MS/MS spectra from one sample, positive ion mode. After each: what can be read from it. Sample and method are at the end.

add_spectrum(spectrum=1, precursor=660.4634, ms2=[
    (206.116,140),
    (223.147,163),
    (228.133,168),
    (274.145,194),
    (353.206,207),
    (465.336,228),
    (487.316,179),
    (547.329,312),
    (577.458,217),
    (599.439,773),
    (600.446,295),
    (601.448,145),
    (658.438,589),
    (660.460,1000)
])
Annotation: Candidate ion formulas, none certain: C35H67NO8P+, score 0.08. tR 10.0 min.

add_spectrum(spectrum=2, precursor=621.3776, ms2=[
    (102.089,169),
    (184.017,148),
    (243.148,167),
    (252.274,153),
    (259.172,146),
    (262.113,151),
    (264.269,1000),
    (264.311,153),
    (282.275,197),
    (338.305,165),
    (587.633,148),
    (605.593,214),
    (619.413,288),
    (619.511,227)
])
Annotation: Ion formula probably C33H58KO8+. This ion alone may not settle the call. Some main peaks are unassigned, so the spectrum may be mixed. tR 10.3 min.

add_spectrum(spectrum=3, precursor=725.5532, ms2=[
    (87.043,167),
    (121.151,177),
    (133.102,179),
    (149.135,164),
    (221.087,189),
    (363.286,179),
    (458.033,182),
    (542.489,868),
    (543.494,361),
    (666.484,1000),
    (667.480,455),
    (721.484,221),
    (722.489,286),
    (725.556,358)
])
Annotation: Ion formula probably C39H79N2NaO6P+. tR 10.8 min.
Assigned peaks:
87.043: C4H7O2+
133.102: C10H13+
666.484: C36H70NNaO6P+ loss of C3H9N
667.480: C35H69N2NaO6P+ loss of C4H10
725.556: precursor

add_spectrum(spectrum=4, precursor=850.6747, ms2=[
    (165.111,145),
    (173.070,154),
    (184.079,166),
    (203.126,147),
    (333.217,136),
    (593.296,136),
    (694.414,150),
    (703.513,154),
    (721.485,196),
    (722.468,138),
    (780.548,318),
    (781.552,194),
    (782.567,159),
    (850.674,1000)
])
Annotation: The ion is C48H93NNaO9+. This ion alone may not settle the call. tR 12.8 min.

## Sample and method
Organism listed for the study: Homo sapiens
Instrument: maXis
Study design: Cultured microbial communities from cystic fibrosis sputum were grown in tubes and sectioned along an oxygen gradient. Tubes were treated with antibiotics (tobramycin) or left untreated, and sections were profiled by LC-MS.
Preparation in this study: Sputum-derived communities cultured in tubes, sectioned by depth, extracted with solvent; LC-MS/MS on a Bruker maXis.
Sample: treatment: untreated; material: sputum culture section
Title: 3D WinCF Tubes
Tags: cystic fibrosis
